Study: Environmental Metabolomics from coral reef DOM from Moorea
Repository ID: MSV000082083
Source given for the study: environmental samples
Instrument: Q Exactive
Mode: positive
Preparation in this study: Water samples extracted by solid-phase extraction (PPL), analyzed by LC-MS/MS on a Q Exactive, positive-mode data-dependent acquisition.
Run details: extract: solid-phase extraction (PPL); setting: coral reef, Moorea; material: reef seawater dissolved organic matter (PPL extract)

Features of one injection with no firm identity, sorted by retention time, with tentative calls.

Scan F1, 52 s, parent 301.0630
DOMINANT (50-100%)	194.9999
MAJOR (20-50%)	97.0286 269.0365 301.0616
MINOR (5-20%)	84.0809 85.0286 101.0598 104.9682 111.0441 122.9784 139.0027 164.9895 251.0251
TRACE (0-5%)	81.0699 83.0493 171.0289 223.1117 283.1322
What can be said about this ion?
Mass differences fit CH4O to 269.0365. Small ions: 111.0441 C6H7O2+, 101.0598 C5H9O2+, 97.0286 C5H5O2+, 85.0286 C4H5O2+, 84.0809 C5H10N+. Formula candidates: C16H14O4P+ (74% of fragment height).

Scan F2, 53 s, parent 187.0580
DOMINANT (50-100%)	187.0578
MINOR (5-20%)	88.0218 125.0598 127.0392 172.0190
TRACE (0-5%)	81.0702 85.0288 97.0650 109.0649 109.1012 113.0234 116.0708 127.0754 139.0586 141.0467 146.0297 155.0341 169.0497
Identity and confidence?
Ion formula probably C6H12NaO5+. A better scan would help confirm this.

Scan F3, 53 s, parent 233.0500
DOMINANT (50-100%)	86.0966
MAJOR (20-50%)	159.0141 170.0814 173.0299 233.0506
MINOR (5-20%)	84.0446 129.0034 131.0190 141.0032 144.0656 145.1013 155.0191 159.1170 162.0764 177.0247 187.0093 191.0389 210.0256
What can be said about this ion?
Mass differences fit C2H4O2 to 173.0299. Small ions: 162.0764 C6H12NO4+.

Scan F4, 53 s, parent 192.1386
DOMINANT (50-100%)	119.0493 [C8H7O+ (loss of C4H11N)] 192.1384 [C12H18NO+ precursor]
MINOR (5-20%)	100.0758 [C5H10NO+ (loss of C7H8)] 128.0194
TRACE (0-5%)	84.0445 86.0602 91.0543 98.0600 100.0243 110.0087 114.0914 118.0866 127.0393 128.0707 133.0324 142.0862 160.0970 174.1131
Identity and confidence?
Ion formula C12H18NO+; adduct and structure open. A better scan would help confirm this. Confidence 0.90.

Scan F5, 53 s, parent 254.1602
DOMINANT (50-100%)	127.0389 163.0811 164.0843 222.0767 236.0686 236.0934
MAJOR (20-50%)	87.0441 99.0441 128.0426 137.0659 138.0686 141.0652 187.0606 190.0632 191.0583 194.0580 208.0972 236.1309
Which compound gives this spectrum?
No confident match or formula.

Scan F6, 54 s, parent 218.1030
DOMINANT (50-100%)	138.0551 [C7H8NO2+ (loss of C2H8O3)]
MINOR (5-20%)	96.0445 [C5H6NO+ (loss of C4H10O4)] 98.0602 [C5H8NO+ (loss of C4H8O4)] 126.0551 [C6H8NO2+ (loss of C3H8O3)] 141.0550 [C7H9O3+ (loss of C2H7NO2)] 158.0814 [C7H12NO3+ (loss of C2H4O2)] 168.0658 [C8H10NO3+ (loss of CH6O2)] 218.1008 [C9H16NO5+ precursor]
TRACE (0-5%)	84.0447 [C4H6NO+ (loss of C5H10O4)] 99.0440 111.0438 113.0597 114.0552 116.0705 140.0707 [C7H10NO2+ (loss of C2H6O3)] 144.0659 [C6H10NO3+ (loss of C3H6O2)] 176.0917 200.0916
Identity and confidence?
Tentatively COC1C(CO)OC(O)C(NC(C)=O)C1O or a related isomer (C9H17NO6, [M+H-H2O]+). Confidence 0.50.
Candidates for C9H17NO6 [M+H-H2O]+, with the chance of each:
- COC1C(CO)OC(O)C(NC(C)=O)C1O 0.16
- COC1C(O)C(CO)OC(O)C1NC(C)=O 0.16
- COCC1OC(O)C(NC(C)=O)C(O)C1O 0.09
- Methyl 2-acetamido-2-deoxy-glucopyranoside, COC1OC(CO)C(O)C(O)C1NC(C)=O 0.07
- none of these 0.52

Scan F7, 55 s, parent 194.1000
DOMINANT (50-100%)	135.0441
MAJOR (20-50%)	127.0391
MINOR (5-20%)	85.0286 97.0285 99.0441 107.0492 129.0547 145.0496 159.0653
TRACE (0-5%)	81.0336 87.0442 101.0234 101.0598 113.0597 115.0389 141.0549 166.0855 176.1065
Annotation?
Ion formula probably C7H16NO5+.

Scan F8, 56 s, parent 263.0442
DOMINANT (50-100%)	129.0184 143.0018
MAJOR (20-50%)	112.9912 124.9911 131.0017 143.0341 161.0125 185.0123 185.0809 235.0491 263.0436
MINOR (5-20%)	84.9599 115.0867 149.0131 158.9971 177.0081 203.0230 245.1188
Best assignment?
Probably not a sample metabolite as such: calcium adduct ion, CaC8H15O7+. A better scan would help confirm this. Confidence 0.75.

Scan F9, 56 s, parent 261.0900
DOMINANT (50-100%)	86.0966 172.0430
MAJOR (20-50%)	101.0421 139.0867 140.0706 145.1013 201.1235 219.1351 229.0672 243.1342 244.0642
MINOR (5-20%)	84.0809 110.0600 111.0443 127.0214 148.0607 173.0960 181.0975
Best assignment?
Mass differences fit NH3 to 244.0642. Formula candidates: C10H17N2O4S+ (78% of fragment height). The first would be C10H16N2O4S as [M+H]+. Assuming C10H17N2O4S+: peaks explained: 244.0642 C10H14NO4S+, 201.1235 C9H17N2O3+, 181.0975 C9H13N2O2+, 172.0430 C7H10NO2S+, 148.0607 C5H10NO4+, 140.0706 C7H10NO2+, 139.0867 C7H11N2O+, 127.0214 C6H7OS+, 111.0443 C6H7O2+, 110.0600 C6H8NO+, 101.0421 C5H9S+, 86.0966 C5H12N+, 84.0809 C5H10N+.

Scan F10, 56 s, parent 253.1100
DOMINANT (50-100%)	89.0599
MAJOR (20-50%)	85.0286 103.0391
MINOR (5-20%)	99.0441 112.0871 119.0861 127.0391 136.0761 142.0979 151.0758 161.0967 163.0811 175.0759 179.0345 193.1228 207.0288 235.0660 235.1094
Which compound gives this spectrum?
Small ions: 136.0761 C8H10NO+, 119.0861 C9H11+, 112.0871 C5H10N3+, 103.0391 C4H7O3+, 89.0599 C4H9O2+.

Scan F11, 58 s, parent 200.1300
DOMINANT (50-100%)	200.1282 [C10H18NO3+ precursor]
MAJOR (20-50%)	128.0708 [C6H10NO2+ (loss of C4H8O)] 154.1229 [C9H16NO+ (loss of CH2O2)]
MINOR (5-20%)	82.0654 [C5H8N+ (loss of C5H10O3)] 136.1124 [C9H14N+ (loss of CH2O2 + H2O)] 182.1178 [C10H16NO2+ (loss of H2O)]
TRACE (0-5%)	88.0758 [C4H10NO+ (loss of C6H8O2)] 98.0600 [C5H8NO+ (loss of C5H10O2)] 102.0913 [C5H12NO+ (loss of C5H6O2)] 112.0755 [C6H10NO+ (loss of C4H8O2)] 126.0552 [C6H8NO2+ (loss of C4H10O)] 128.9508 140.0705 [C7H10NO2+ (loss of C3H8O)] 146.9618 154.0768 168.0646 168.1022 [C9H14NO2+ (loss of CH4O)] 182.0719
Annotation?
C10H18NO3+; most likely C10H17NO3 as [M+H]+. No structure assigned. Confidence 0.81.

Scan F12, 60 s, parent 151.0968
DOMINANT (50-100%)	89.0599 [C4H9O2+ (loss of C2H6O2)]
MAJOR (20-50%)	100.0244 128.0194
MINOR (5-20%)	82.0140 86.9929 105.0034 110.0088
TRACE (0-5%)	87.0442 93.0702 95.0857 105.0699 107.0704 107.0855 118.0349 123.0808 133.0856 146.0301 151.0970 [C6H15O4+ precursor]
Identity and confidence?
Likely Triethylene glycol, OCCOCCOCCO (C6H14O4, [M+H]+). Confidence 0.80.
Candidates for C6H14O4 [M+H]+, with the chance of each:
- Triethylene glycol, OCCOCCOCCO 0.80
- none of these 0.20

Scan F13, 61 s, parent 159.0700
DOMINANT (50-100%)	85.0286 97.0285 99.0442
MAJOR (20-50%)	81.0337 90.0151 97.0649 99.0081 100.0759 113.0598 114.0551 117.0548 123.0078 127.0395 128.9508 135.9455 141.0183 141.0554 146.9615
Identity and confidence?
Likely inorganic or metal-containing ion. A better scan would help confirm this. Confidence 0.78.

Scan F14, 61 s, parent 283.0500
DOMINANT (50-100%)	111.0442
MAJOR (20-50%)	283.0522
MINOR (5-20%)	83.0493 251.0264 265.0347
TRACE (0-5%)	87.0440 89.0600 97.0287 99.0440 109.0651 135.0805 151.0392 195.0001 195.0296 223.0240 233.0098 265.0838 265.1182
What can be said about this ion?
Small ions: 111.0442 C6H7O2+, 83.0493 C5H7O+.

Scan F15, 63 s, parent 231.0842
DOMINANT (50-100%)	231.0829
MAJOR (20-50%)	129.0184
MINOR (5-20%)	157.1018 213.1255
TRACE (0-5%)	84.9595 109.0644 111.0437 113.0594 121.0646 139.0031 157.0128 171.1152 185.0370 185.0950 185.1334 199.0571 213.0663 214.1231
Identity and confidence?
Ion formula probably C8H16NaO6+. A better scan would help confirm this.

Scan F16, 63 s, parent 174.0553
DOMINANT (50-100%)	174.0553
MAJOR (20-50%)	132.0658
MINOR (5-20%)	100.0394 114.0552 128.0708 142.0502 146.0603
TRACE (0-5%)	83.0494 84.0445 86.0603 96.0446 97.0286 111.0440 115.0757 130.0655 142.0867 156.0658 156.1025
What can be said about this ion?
C10H8NO2+; most likely C10H7NO2 as [M+H]+. No structure assigned.

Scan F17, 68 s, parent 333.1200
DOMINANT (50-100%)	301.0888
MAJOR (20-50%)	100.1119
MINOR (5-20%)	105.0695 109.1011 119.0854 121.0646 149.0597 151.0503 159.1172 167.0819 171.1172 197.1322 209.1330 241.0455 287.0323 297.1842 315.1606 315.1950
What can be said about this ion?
Small ions: 171.1172 C13H15+, 167.0819 C8H11N2O2+, 159.1172 C12H15+, 121.0646 C8H9O+, 119.0854 C9H11+, 109.1011 C8H13+, 105.0695 C8H9+, 100.1119 C6H14N+.

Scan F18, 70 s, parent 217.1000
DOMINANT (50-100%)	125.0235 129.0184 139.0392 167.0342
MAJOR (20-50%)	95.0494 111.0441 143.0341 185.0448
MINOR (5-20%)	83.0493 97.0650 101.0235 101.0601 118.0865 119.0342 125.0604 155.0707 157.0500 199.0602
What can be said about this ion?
Small ions: 125.0604 C7H9O2+, 118.0865 C5H12NO2+, 111.0441 C6H7O2+, 101.0601 C5H9O2+, 97.0650 C6H9O+, 95.0494 C6H7O+, 83.0493 C5H7O+.

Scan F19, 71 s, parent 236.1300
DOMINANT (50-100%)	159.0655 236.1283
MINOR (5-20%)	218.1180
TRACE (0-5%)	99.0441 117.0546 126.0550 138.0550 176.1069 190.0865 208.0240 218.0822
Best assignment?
Ion formula probably C13H18NO3+.

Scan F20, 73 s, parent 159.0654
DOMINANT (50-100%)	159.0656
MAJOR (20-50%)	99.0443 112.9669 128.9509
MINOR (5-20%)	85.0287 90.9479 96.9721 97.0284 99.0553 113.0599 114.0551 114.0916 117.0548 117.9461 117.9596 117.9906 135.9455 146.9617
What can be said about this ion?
Ion formula C7H11O4+; adduct and structure open. May be an in-source fragment.

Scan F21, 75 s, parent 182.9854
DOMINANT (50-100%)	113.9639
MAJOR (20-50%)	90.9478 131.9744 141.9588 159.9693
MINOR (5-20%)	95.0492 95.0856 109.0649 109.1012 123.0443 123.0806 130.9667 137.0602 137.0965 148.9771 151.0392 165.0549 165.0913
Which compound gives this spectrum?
Probably not a sample metabolite as such: iron adduct ion, FeC5H7N2O2+. A better scan would help confirm this. Confidence 0.92.

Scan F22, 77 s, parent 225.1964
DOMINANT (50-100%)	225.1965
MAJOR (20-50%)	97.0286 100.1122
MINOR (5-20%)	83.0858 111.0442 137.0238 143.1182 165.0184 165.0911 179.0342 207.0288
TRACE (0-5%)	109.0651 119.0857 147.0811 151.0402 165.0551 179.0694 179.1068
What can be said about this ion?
Tentatively Dicyclohexylurea, O=C(NC1CCCCC1)NC1CCCCC1 or a related isomer (C13H24N2O, [M+H]+).

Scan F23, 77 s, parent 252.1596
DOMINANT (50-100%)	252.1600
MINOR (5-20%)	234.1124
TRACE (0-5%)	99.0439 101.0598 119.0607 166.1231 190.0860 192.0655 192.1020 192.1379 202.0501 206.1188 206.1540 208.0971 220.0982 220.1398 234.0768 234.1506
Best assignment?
Ion formula probably C14H22NO3+.

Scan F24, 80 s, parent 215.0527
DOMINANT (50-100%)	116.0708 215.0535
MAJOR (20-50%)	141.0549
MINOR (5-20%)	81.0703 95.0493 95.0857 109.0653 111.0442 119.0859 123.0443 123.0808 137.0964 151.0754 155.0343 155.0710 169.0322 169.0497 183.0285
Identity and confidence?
Ion formula probably C7H12NaO6+. The call may need more than this one scan.

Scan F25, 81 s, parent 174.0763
DOMINANT (50-100%)	132.0657 [C5H10NO3+ (loss of C2H2O)]
MAJOR (20-50%)	100.0394 [C4H6NO2+ (loss of C3H6O2)] 142.0501 [C6H8NO3+ (loss of CH4O)]
MINOR (5-20%)	96.0445 [C5H6NO+ (loss of C2H6O3)] 114.0552 [C5H8NO2+ (loss of C2H4O2)] 128.0708 [C6H10NO2+ (loss of CH2O2)] 129.0660 156.0658 [C7H10NO3+ (loss of H2O)] 174.0765 [C7H12NO4+ precursor]
TRACE (0-5%)	82.0290 86.0603 88.0759 101.0711 115.0391 118.0500 127.1046 130.1061 146.0603
What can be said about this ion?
C7H12NO4+; most likely C7H11NO4 as [M+H]+. No structure assigned. Confidence 0.89.
